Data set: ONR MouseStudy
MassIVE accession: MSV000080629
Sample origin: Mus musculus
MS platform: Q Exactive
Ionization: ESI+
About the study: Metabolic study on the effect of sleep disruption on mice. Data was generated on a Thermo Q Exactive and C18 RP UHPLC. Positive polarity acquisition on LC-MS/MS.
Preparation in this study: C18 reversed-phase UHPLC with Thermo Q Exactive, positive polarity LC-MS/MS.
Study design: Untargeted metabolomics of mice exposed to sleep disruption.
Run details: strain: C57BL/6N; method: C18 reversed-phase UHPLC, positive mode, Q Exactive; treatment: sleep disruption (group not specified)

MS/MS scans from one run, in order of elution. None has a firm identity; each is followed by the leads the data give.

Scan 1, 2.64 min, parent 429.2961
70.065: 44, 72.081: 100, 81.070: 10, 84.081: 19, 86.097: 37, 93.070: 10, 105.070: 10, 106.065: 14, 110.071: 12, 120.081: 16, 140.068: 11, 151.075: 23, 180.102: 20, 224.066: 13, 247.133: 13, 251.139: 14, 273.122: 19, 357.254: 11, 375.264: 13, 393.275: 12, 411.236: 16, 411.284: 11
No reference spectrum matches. No formula scored well. Precursor loses 2 H2O to 393.275, 3 H2O to 375.264. Fragments with one fitting formula: 120.081 C8H10N+, 110.071 C5H8N3+, 106.065 C7H8N+, 105.070 C8H9+, 93.070 C7H9+, 86.097 C5H12N+, 84.081 C5H10N+, 81.070 C6H9+, 72.081 C4H10N+, 70.065 C4H8N+.

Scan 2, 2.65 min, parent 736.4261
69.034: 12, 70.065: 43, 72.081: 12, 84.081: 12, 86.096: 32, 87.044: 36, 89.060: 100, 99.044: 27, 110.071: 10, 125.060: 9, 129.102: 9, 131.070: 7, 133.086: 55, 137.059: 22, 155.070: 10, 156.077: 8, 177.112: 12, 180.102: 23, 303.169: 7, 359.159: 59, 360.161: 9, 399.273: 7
Ion formula probably C32H66NO17+. This scan alone may not settle the call. Estimated probability 0.69.
Assigned peaks: 69.034 = C4H5O+ | 87.044 = C4H7O2+ | 89.060 = C4H9O2+ | 99.044 = C5H7O2+ | 125.060 = C7H9O2+ | 131.070 = C6H11O3+ | 133.086 = C6H13O3+ | 137.059 = C8H9O2+ | 155.070 = C8H11O3+ | 177.112 = C8H17O4+ | 180.102 = C10H14NO2+ | 359.159 = C16H25NO8+• | 399.273 = C22H39O6+

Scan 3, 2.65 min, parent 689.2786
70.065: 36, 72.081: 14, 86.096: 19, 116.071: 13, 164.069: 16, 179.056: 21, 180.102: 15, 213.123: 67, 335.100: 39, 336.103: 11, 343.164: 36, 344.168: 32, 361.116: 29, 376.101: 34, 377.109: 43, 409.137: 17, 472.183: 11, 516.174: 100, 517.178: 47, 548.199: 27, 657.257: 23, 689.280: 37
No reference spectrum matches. No formula scored well. Fragments with one fitting formula: 116.071 C5H10NO2+, 86.096 C5H12N+, 72.081 C4H10N+, 70.065 C4H8N+.

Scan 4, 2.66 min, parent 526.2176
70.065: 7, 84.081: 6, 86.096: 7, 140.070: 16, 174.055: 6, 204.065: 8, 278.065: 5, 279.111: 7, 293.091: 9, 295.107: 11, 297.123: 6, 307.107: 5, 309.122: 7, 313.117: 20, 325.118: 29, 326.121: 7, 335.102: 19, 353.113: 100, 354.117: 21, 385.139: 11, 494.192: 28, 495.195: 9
Ion formula probably C27H32N3O8+. Estimated probability 0.66.
Assigned peaks: 70.065 = C4H8N+ | 84.081 = C5H10N+ | 86.096 = C5H12N+ | 140.070 = C7H10NO2+ | 174.055 = C10H8NO2+ | 204.065 = C11H10NO3+ | 278.065 = C13H12NO6+ | 279.111 = C17H15N2O2+ | 293.091 = C17H13N2O3+ | 295.107 = C17H15N2O3+ | 297.123 = C17H17N2O3+ | 307.107 = C18H15N2O3+ | 309.122 = C18H17N2O3+ | 313.117 = C17H17N2O4+ | 325.118 = C18H17N2O4+ | 335.102 = C19H15N2O4+ | 353.113 = C19H17N2O5+ | 385.139 = C20H21N2O6+ | 494.192 = C26H28N3O7+ (loss of CH4O)

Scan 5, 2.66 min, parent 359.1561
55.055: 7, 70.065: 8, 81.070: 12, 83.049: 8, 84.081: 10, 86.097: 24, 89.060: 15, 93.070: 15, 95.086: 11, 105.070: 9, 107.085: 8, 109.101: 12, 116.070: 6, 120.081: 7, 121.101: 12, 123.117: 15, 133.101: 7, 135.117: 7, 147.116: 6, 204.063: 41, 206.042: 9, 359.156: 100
Ion formula probably C17H24N2NaO5+. Estimated probability 0.59.
Assigned peaks: 55.055 = C4H7+ | 70.065 = C4H8N+ | 81.070 = C6H9+ | 83.049 = C5H7O+ | 84.081 = C5H10N+ | 86.097 = C5H12N+ | 93.070 = C7H9+ | 95.086 = C7H11+ | 105.070 = C8H9+ | 107.085 = C8H11+ | 109.101 = C8H13+ | 116.070 = C5H10NO2+ | 120.081 = C8H10N+ | 123.117 = C9H15+ | 133.101 = C10H13+ | 135.117 = C10H15+ | 147.116 = C11H15+ | 204.063 = C9H11NNaO3+ | 206.042 = C8H9NNaO4+ | 359.156 = C17H24N2NaO5+ (precursor)

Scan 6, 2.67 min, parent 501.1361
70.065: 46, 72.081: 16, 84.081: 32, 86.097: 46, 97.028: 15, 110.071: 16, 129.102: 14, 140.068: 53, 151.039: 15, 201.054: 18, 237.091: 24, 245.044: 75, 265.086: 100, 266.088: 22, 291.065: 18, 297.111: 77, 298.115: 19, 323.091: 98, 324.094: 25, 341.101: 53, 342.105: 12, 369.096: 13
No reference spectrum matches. No formula scored well. Precursor loses C5H8O4 to 369.096. Fragments with one fitting formula: 86.097 C5H12N+, 84.081 C5H10N+, 72.081 C4H10N+, 70.065 C4H8N+.

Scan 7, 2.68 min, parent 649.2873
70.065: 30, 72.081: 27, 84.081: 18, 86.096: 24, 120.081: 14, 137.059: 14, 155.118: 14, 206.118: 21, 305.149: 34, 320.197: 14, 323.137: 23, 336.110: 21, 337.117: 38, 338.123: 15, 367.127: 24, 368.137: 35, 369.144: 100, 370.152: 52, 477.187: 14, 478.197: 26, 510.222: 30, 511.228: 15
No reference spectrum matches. No formula scored well. Fragments with one fitting formula: 120.081 C8H10N+, 86.096 C5H12N+, 84.081 C5H10N+, 72.081 C4H10N+, 70.065 C4H8N+.

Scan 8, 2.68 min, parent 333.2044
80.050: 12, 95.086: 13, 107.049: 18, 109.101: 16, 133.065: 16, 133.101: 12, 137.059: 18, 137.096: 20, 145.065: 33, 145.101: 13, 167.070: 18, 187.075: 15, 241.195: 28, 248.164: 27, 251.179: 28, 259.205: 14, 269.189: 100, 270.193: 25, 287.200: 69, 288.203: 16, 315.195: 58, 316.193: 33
C20H29O4+; most likely C20H28O4 as [M+H]+. No structure assigned. Estimated probability 0.87.
Assigned peaks: 95.086 = C7H11+ | 107.049 = C7H7O+ | 109.101 = C8H13+ | 133.065 = C9H9O+ | 133.101 = C10H13+ | 137.059 = C8H9O2+ | 137.096 = C9H13O+ | 145.065 = C10H9O+ | 145.101 = C11H13+ | 167.070 = C9H11O3+ | 187.075 = C12H11O2+ | 241.195 = C18H25+ (loss of C2H4O4) | 251.179 = C19H23+ (loss of CH6O4) | 259.205 = C18H27O+ (loss of C2H2O3) | 269.189 = C19H25O+ (loss of CH2O2 + H2O) | 287.200 = C19H27O2+ (loss of CH2O2) | 315.195 = C20H27O3+ (loss of H2O)

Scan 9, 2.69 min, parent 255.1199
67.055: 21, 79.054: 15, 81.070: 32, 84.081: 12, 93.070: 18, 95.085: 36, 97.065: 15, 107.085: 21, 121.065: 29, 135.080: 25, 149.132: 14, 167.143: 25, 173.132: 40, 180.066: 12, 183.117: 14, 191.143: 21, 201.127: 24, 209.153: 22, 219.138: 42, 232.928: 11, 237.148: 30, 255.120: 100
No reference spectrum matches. No formula scored well. Fragments with one fitting formula: 95.085 C7H11+, 93.070 C7H9+, 84.081 C5H10N+, 81.070 C6H9+, 79.054 C6H7+, 67.055 C5H7+.

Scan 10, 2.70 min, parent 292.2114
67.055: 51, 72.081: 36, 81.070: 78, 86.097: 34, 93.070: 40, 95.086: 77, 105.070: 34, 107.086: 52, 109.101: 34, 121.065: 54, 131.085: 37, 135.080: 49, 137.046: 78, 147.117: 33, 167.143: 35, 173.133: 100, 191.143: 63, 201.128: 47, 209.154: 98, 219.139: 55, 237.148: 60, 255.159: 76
The ion is C14H30NO5+. This scan alone may not settle the call. Estimated probability 0.96.
Assigned peaks: 67.055 = C5H7+ | 81.070 = C6H9+ | 93.070 = C7H9+ | 95.086 = C7H11+ | 105.070 = C8H9+ | 107.086 = C8H11+ | 109.101 = C8H13+ | 121.065 = C8H9O+ | 131.085 = C10H11+ | 135.080 = C9H11O+ | 147.117 = C11H15+ | 167.143 = C11H19O+ | 173.133 = C13H17+ | 191.143 = C13H19O+ | 209.154 = C13H21O2+ (loss of CH9NO3)

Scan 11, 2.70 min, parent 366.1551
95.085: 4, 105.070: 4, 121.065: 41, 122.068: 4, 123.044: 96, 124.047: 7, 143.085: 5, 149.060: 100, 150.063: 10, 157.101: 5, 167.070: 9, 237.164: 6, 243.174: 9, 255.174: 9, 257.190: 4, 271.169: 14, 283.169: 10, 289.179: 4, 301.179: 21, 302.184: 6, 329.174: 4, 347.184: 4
C18H24NO7+; most likely C18H20O7 as [M+NH4]+. No structure assigned. Estimated probability 0.88.
Assigned peaks: 95.085 = C7H11+ | 105.070 = C8H9+ | 121.065 = C8H9O+ | 123.044 = C7H7O2+ | 143.085 = C11H11+ | 149.060 = C9H9O2+ | 157.101 = C12H13+ | 167.070 = C9H11O3+

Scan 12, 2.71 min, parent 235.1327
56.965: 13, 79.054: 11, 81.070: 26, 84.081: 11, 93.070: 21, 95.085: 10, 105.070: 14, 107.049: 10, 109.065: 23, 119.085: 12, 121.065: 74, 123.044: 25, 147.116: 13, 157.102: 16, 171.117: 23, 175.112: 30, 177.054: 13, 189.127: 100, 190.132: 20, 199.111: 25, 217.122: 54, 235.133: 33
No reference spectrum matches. No formula scored well. Precursor loses H2O to 217.122, 2 H2O to 199.111, CH2O2 to 189.127, C2H4O2 to 175.112. Fragments with one fitting formula: 171.117 C13H15+, 157.102 C12H13+, 147.116 C11H15+, 119.085 C9H11+, 105.070 C8H9+, 95.085 C7H11+, 93.070 C7H9+, 84.081 C5H10N+, 81.070 C6H9+, 79.054 C6H7+.

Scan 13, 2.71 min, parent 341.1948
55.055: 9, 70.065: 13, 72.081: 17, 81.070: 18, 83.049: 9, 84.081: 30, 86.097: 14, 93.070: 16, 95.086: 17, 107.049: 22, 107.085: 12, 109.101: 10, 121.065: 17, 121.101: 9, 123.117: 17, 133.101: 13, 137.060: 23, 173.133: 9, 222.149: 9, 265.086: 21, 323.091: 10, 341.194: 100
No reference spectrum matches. Ranked ion formulas (unconfirmed): C19H25N4O2+ (90% of fragment height). Fragments with one fitting formula: 173.133 C13H17+, 133.101 C10H13+, 123.117 C9H15+, 109.101 C8H13+, 107.085 C8H11+, 95.086 C7H11+, 93.070 C7H9+, 86.097 C5H12N+, 84.081 C5H10N+, 81.070 C6H9+, 72.081 C4H10N+, 70.065 C4H8N+, 55.055 C4H7+.

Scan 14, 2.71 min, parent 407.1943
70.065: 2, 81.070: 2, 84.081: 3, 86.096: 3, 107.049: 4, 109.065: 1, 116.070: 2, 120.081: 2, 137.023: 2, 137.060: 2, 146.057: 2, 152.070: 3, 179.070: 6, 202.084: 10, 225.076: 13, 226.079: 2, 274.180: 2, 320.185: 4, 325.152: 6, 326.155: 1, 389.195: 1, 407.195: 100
C22H28N2NaO4+; most likely C22H28N2O4 as [M+Na]+. No structure assigned. This ion alone may not settle the call. Estimated probability 0.80.
Assigned peaks: 70.065 = C4H8N+ | 81.070 = C6H9+ | 84.081 = C5H10N+ | 86.096 = C5H12N+ | 107.049 = C7H7O+ | 109.065 = C7H9O+ | 116.070 = C5H10NO2+ | 120.081 = C8H10N+ | 137.023 = C7H5O3+ | 137.060 = C8H9O2+ | 146.057 = C7H9NNaO+ | 152.070 = C8H10NO2+ | 179.070 = C10H11O3+ | 202.084 = C10H13NNaO2+ | 225.076 = C12H12NNaO2+• | 274.180 = C17H24NO2+ | 320.185 = C18H26NO4+ (loss of C4H2NNa) | 325.152 = C17H22N2NaO3+ (loss of C5H6O) | 407.195 = C22H28N2NaO4+ (precursor)

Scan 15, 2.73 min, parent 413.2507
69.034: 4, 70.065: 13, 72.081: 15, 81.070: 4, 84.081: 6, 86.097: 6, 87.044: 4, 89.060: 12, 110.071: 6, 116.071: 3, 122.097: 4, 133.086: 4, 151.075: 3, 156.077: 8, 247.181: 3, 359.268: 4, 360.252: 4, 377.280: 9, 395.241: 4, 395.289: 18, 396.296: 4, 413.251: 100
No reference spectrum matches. No formula scored well. Precursor loses H2O to 395.241. Fragments with one fitting formula: 122.097 C8H12N+, 116.071 C5H10NO2+, 89.060 C4H9O2+, 87.044 C4H7O2+, 86.097 C5H12N+, 84.081 C5H10N+, 81.070 C6H9+, 72.081 C4H10N+, 70.065 C4H8N+, 69.034 C4H5O+.
